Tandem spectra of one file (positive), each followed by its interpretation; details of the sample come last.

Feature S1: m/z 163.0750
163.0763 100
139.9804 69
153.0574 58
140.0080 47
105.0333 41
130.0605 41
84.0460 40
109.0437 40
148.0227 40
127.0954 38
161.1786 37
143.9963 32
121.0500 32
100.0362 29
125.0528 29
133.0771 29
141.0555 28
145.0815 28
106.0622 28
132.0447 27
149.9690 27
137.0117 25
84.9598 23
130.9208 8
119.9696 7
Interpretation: Ion formula probably C10H11O2+. A better scan would help confirm this. Some main peaks are unassigned, so the spectrum may be mixed. Retention 100 s.

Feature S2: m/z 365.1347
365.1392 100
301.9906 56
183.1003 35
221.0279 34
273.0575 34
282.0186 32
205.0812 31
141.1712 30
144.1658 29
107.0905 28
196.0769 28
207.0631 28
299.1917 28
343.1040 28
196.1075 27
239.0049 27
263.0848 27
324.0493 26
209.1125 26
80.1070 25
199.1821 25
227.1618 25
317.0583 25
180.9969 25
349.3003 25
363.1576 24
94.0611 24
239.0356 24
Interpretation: Ion formula probably C20H22NaO5+. This ion alone may not settle the call. Some main peaks are unassigned, so the spectrum may be mixed. Retention 100 s.

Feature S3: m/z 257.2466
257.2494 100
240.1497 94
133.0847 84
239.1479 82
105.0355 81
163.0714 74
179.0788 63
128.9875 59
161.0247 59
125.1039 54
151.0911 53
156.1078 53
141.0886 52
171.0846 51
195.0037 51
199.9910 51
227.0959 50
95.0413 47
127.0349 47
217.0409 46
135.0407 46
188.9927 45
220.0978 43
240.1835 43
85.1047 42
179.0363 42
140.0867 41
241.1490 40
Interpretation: Ion formula probably C16H33O2+. A better scan would help confirm this. Some main peaks are unassigned, so the spectrum may be mixed. Retention 102 s.

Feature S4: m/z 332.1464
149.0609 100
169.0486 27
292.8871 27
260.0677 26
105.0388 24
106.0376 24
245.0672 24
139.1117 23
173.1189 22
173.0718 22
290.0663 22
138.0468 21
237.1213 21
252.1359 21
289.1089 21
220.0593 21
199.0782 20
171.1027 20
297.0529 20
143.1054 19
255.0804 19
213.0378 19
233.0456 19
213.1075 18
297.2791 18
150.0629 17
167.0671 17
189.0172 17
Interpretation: Ion formula probably C18H22NO5+. A better scan would help confirm this. Some main peaks are unassigned, so the spectrum may be mixed. Retention 103 s.

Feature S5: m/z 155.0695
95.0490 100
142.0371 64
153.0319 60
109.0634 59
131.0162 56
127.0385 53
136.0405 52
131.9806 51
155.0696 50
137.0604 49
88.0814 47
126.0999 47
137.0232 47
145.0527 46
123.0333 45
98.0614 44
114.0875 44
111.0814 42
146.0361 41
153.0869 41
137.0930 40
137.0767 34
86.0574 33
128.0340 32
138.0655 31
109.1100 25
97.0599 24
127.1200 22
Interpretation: Ion formula probably C8H11O3+. A better scan would help confirm this. Some main peaks are unassigned, so the spectrum may be mixed. Retention 105 s.

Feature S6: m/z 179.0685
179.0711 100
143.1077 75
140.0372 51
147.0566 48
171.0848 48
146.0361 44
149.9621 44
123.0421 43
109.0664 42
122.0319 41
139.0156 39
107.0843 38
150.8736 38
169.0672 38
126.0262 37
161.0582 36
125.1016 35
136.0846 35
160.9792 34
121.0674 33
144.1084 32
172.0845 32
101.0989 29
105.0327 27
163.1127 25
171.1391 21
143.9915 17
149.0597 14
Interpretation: Losses from the precursor: H2O to 161.0582. Small ions: 109.0664 C7H9O+. Retention 106 s.

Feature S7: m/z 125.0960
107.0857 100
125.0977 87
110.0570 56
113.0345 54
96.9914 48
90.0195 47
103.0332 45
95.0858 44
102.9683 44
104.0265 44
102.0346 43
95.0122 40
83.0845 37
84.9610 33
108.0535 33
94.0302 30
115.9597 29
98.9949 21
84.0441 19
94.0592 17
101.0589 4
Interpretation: Losses from the precursor: H2O to 107.0857, CH2O to 95.0858, C2H2O to 83.0845. Small ions: 107.0857 C8H11+, 95.0858 C7H11+, 83.0845 C6H11+. Retention 107 s.

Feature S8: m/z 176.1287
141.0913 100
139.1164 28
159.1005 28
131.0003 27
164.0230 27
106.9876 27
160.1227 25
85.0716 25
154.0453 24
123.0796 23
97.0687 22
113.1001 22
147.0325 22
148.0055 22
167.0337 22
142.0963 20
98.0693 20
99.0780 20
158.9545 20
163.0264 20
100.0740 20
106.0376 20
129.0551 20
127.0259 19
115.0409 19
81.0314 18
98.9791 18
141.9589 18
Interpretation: The ion is C8H18NO3+. Some main peaks are unassigned, so the spectrum may be mixed. Retention 108 s.

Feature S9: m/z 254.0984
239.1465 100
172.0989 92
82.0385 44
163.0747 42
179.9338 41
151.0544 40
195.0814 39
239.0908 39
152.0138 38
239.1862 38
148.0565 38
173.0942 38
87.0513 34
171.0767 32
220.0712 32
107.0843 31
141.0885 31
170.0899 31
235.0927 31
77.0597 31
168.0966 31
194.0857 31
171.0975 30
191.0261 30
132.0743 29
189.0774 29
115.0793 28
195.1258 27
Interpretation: Losses from the precursor: C3H2O3 to 168.0966. Small ions: 82.0385 C3H4N3+, 77.0597 C3H9O2+. Retention 108 s.

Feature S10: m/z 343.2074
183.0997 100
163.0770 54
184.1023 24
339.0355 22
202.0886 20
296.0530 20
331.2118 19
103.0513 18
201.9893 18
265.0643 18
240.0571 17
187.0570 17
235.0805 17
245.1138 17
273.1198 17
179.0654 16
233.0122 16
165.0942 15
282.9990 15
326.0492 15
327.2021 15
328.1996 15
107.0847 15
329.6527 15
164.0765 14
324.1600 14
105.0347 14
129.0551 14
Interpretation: Ion formula probably C16H32NaO6+. A better scan would help confirm this. Some main peaks are unassigned, so the spectrum may be mixed. Retention 109 s.

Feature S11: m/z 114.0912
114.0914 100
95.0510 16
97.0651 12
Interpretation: The ion is C6H12NO+. Retention 111 s.

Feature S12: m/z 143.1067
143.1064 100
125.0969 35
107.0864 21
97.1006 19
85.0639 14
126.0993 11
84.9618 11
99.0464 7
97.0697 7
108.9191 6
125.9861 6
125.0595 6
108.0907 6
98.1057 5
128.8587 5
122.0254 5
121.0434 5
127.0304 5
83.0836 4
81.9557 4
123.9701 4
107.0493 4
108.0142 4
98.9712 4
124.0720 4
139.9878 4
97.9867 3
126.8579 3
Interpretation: Likely formula C8H14O2 ([M+H]+, ion C8H15O2+). Retention 112 s.

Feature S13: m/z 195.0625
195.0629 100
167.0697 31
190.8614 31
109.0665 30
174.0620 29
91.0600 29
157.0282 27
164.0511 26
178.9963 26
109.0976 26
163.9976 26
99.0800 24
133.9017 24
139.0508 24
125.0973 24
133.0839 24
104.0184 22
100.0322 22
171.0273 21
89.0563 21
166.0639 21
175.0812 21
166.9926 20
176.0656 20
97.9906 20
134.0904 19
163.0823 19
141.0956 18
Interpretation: Ion formula probably C8H12NaO4+. This ion alone may not settle the call. Some main peaks are unassigned, so the spectrum may be mixed. Retention 113 s.

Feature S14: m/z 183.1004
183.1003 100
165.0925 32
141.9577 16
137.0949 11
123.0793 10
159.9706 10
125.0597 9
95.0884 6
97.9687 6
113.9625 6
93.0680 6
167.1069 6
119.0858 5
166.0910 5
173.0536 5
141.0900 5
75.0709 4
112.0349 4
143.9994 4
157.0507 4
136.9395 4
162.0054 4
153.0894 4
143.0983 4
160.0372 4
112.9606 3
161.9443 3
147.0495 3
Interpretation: Ion formula probably C10H15O3+. A better scan would help confirm this. Retention 114 s.

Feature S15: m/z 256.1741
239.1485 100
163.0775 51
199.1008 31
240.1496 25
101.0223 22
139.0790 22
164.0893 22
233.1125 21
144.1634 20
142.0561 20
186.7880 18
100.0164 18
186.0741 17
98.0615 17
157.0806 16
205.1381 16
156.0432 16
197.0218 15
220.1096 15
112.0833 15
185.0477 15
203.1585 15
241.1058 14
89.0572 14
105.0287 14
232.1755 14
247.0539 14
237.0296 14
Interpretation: Losses from the precursor: NH3 to 239.1485. Small ions: 98.0615 C5H8NO+. Retention 114 s.

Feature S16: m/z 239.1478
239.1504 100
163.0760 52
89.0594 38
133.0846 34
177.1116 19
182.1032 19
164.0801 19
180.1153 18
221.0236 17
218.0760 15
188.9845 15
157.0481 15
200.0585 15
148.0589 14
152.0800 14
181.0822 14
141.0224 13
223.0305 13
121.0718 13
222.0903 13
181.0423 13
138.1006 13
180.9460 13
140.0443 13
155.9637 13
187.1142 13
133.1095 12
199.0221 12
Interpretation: Small ions: 140.0443 C5H6N3O2+, 89.0594 C4H9O2+. Often a marker: 89.0594 (polyethylene glycol unit); isomers are possible. Retention 117 s.

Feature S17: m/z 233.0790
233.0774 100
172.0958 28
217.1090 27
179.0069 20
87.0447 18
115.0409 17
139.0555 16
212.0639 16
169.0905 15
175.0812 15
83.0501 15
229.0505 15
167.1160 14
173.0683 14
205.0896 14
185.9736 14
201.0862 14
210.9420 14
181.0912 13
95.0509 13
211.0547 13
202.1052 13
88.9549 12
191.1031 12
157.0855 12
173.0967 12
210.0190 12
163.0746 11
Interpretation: Ion formula probably C11H14NaO4+. This ion alone may not settle the call. Some main peaks are unassigned, so the spectrum may be mixed. Retention 120 s.

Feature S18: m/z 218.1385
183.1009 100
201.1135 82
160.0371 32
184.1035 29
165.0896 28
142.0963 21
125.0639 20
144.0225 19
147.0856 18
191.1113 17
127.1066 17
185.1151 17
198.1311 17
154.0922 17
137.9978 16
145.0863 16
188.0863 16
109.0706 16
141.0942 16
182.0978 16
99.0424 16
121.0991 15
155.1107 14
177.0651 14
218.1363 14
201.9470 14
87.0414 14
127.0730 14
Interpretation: The ion is C10H20NO4+. Some main peaks are unassigned, so the spectrum may be mixed. Retention 120 s.

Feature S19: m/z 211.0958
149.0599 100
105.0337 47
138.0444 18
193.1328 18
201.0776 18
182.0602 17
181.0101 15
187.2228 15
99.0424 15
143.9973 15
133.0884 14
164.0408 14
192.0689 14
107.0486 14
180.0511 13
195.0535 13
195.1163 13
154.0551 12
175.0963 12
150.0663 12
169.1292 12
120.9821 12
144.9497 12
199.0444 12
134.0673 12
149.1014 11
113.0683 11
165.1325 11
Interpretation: The ion is C11H15O4+. A better scan would help confirm this. Some main peaks are unassigned, so the spectrum may be mixed. Retention 123 s.

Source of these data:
Species: Homo sapiens
MS platform: maXis (Bruker Daltonics maXis series)
Study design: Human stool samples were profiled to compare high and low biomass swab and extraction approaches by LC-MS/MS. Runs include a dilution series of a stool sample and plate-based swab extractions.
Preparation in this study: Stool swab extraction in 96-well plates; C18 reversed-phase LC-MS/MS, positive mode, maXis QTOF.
Run details: material: human stool
Data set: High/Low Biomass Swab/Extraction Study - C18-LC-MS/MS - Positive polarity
